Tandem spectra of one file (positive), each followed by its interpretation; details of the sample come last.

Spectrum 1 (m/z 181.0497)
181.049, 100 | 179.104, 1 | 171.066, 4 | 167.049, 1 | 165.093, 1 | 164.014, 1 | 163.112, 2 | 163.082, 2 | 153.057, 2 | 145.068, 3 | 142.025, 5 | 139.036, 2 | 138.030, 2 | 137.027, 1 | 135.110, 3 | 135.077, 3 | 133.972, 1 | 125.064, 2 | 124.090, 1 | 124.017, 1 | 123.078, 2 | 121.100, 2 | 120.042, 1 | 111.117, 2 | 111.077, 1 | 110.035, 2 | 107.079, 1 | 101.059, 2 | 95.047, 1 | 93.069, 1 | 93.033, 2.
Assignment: Likely formula C9H8O4 ([M+H]+, ion C9H9O4+). RT = 175 s

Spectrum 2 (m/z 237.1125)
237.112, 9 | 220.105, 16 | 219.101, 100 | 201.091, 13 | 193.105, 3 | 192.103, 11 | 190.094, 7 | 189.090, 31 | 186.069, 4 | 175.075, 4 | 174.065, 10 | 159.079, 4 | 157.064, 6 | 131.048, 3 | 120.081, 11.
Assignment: Mass differences fit H2O to 219.101, 2 H2O to 201.091. Candidate ion formulas, none certain: C13H17O4+ (54% of fragment height). If right, neutral C13H16O4, [M+H]+. Under C13H17O4+: assigned ions: 219.101 C13H15O3+, 201.091 C13H13O2+, 189.090 C12H13O2+, 157.064 C11H9O+. RT = 170 s

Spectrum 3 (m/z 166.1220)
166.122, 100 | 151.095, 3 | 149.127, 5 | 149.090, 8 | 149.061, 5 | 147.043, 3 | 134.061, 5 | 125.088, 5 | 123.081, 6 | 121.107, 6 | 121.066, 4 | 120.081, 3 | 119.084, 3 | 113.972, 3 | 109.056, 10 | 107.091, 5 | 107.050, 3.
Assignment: Best ion formula, uncertain: C10H16NO+. RT = 160 s

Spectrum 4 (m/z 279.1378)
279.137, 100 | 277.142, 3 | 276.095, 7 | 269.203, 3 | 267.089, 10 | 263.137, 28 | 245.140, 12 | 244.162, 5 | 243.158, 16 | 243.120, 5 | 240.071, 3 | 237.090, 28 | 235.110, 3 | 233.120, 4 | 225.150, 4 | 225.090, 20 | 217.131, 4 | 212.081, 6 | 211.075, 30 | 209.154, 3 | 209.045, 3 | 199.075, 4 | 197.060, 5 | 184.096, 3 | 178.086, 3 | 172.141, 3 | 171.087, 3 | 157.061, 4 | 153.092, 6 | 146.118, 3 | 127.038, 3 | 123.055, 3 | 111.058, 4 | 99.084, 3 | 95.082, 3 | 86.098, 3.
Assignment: Mass differences fit C3H6 to 237.090, C5H8 to 211.075. Low-mass fragments fit 146.118 C7H16NO2+. RT = 171 s

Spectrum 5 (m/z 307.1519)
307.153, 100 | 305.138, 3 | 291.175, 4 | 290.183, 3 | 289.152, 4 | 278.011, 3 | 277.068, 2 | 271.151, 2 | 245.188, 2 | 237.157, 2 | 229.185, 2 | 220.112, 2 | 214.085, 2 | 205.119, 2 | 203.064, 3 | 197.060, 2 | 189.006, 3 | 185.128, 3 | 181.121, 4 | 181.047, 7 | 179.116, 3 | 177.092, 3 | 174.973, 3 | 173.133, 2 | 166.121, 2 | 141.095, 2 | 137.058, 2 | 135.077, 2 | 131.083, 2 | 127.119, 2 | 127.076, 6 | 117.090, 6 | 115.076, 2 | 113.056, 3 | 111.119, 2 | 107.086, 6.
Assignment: Best ion formula, uncertain: C15H24NaO5+. RT = 178 s

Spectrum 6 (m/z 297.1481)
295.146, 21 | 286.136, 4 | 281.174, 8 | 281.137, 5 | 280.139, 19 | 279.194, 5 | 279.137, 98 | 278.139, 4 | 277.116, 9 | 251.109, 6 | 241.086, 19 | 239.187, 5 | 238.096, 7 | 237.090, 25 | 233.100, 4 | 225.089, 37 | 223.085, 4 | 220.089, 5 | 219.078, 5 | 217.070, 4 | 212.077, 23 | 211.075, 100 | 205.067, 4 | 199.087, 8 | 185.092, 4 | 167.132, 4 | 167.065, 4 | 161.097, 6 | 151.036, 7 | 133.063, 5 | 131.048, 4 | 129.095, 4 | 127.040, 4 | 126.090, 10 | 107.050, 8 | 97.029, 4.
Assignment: Likely formula C19H20O3 ([M+H]+, ion C19H21O3+). A better scan would help confirm this. RT = 171 s.
Peak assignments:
- m/z 279.137 C19H19O2+
- m/z 241.086 C15H13O3+
- m/z 237.090 C16H13O2+
- m/z 211.075 C14H11O2+
- m/z 161.097 C11H13O+
- m/z 107.050 C7H7O+

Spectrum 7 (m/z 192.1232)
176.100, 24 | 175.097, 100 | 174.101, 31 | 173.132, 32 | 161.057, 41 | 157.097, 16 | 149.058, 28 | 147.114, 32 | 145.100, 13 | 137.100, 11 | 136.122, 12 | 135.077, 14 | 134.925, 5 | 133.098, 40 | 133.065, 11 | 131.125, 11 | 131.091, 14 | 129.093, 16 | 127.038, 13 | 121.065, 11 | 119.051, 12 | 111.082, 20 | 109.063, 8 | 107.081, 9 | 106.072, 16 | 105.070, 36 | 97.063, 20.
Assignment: Best ion formula, uncertain: C8H18NO4+. Much of the strong signal is not assigned to this ion. RT = 164 s

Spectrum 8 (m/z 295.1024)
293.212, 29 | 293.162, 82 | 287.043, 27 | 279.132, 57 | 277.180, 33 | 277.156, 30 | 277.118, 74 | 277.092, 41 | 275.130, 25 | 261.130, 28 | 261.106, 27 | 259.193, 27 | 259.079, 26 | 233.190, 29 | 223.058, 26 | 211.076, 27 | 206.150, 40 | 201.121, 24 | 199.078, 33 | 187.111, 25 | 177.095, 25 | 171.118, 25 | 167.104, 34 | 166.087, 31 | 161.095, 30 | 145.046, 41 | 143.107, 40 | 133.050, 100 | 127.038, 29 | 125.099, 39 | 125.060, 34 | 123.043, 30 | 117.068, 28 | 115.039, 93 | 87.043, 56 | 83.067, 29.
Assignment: Best ion formula, uncertain: C11H19O9+. Much of the strong signal is not assigned to this ion. RT = 161 s

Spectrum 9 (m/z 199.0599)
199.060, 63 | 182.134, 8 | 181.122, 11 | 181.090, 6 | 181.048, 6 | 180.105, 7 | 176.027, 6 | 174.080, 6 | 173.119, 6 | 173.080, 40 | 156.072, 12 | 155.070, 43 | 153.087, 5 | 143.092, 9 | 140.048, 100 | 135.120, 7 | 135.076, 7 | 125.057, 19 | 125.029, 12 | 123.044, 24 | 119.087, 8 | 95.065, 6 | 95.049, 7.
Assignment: Tentatively Syringic acid, COc1cc(C(=O)O)cc(OC)c1O (C9H10O5, [M+H]+). RT = 178 s

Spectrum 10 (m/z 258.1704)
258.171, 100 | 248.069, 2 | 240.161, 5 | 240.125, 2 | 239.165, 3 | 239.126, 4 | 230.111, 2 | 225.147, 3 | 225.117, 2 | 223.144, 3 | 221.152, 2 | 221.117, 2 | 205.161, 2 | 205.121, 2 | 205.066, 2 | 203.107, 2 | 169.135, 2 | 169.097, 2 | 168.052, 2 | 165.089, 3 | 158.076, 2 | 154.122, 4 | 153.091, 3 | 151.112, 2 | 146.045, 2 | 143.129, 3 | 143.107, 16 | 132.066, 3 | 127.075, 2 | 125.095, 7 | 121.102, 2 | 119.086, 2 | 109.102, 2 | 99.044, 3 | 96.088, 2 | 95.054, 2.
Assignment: Likely formula C13H23NO4 ([M+H]+, ion C13H24NO4+). RT = 178 s.
Peak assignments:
- m/z 258.171 C13H24NO4+ (precursor)
- m/z 240.161 C13H22NO3+
- m/z 205.121 C13H17O2+
- m/z 154.122 C9H16NO+
- m/z 153.091 C9H13O2+
- m/z 151.112 C10H15O+
- m/z 146.045 C5H8NO4+
- m/z 143.107 C8H15O2+
- m/z 132.066 C5H10NO3+
- m/z 127.075 C7H11O2+
- m/z 125.095 C8H13O+
- m/z 121.102 C9H13+
- m/z 119.086 C9H11+
- m/z 109.102 C8H13+
- m/z 99.044 C5H7O2+

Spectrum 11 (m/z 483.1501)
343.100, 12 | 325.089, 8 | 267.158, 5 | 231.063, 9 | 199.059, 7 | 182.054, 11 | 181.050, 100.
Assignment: Best ion formula, uncertain: C22H27O12+. This ion alone may not settle the call. RT = 176 s.
Peak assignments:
- m/z 343.100 C15H19O9+
- m/z 267.158 C15H23O4+
- m/z 199.059 C9H11O5+
- m/z 181.050 C9H9O4+

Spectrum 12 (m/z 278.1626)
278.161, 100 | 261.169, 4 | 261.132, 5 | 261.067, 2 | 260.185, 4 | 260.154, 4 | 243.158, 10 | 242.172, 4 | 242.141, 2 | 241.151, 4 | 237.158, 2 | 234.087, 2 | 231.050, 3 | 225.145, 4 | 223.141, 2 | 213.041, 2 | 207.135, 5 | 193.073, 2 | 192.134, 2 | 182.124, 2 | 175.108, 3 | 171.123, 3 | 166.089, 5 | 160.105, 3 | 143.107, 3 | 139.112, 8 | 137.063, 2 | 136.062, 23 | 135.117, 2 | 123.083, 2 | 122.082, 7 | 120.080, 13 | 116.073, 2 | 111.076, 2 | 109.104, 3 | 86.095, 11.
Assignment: Mass differences fit 2 H2O to 242.141. Low-mass fragments fit 139.112 C9H15O+, 135.117 C10H15+, 120.080 C8H10N+. RT = 162 s

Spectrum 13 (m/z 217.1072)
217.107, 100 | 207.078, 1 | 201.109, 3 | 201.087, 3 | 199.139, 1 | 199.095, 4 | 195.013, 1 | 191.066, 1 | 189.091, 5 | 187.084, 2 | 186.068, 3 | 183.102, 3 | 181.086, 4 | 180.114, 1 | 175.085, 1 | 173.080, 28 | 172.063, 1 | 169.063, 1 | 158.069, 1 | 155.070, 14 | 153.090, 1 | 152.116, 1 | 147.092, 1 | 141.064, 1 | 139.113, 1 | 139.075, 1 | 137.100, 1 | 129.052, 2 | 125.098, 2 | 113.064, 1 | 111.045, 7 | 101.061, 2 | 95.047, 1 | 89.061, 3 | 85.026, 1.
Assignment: Tentatively Lactone G (AA-DEG), O=C1CCCCC(=O)OCCOCCO1 (C10H16O5, [M+H]+). A better scan would help confirm this. RT = 163 s.
Chance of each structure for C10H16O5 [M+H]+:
- Lactone G (AA-DEG), O=C1CCCCC(=O)OCCOCCO1: 58%
- none of these: 42%
Peak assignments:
- m/z 217.107 C10H17O5+ (precursor)
- m/z 181.086 C10H13O3+
- m/z 173.080 C8H13O4+
- m/z 155.070 C8H11O3+
- m/z 139.075 C8H11O2+
- m/z 111.045 C6H7O2+

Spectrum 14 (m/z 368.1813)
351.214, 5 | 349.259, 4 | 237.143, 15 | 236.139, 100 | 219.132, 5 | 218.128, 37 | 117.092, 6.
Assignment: Likely formula C17H25N3O6 ([M+H]+, ion C17H26N3O6+). Likely class: Pyrimidine nucleosides. RT = 177 s.
Chance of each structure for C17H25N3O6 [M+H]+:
- CCCCCC(O)c1cnc2ccn(C3OC(CO)C(O)C3O)c(=O)n12 (in silico): 15%
- none of these: 85%
Peak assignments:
- m/z 236.139 C12H18N3O2+
- m/z 218.128 C12H16N3O+
- m/z 117.092 C6H13O2+

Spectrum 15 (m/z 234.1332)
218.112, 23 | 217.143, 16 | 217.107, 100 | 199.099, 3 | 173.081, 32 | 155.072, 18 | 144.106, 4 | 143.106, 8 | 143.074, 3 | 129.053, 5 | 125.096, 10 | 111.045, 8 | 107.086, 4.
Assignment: [M+NH4]+ of C10H16O5; a weak lead is Lactone G (AA-DEG), O=C1CCCCC(=O)OCCOCCO1 or something close to it. RT = 163 s.
Chance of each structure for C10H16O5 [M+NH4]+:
- Lactone G (AA-DEG), O=C1CCCCC(=O)OCCOCCO1: 48%
- 6-(2-ethenoxyethoxy)-6-oxohexanoic acid, C=COCCOC(=O)CCCCC(=O)O: 3%
- none of these: 49%
Peak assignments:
- m/z 217.107 C10H17O5+
- m/z 173.081 C8H13O4+
- m/z 143.106 C8H15O2+
- m/z 125.096 C8H13O+
- m/z 111.045 C6H7O2+

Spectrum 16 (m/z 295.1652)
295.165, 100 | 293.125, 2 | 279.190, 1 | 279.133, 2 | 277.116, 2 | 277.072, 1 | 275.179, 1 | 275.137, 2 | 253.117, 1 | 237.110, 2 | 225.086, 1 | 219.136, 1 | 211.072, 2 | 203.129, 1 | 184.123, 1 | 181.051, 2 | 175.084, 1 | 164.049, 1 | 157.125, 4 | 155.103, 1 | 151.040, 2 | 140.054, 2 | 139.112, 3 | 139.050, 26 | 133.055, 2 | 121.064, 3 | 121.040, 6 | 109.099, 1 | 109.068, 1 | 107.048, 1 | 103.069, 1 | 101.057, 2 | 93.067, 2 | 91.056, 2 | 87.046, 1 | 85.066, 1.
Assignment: Best ion formula, uncertain: C15H23N2O4+. RT = 180 s.
Peak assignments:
- m/z 295.165 C15H23N2O4+ (precursor)
- m/z 279.133 C14H19N2O4+
- m/z 253.117 C12H17N2O4+
- m/z 225.086 C10H13N2O4+
- m/z 219.136 C14H19O2+
- m/z 211.072 C9H11N2O4+
- m/z 203.129 C10H19O4+
- m/z 139.112 C9H15O+
- m/z 139.050 C6H7N2O2+
- m/z 121.064 C8H9O+
- m/z 121.040 C6H5N2O+
- m/z 107.048 C7H7O+
- m/z 85.066 C5H9O+

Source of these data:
Study organism: Homo sapiens
Instrument: maXis
Study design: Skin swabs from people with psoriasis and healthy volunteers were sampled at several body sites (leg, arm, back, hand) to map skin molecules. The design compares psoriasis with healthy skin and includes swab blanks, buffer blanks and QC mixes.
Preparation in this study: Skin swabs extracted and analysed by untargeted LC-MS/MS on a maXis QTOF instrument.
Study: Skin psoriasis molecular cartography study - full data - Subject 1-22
Tags: Skin, Psoriasis
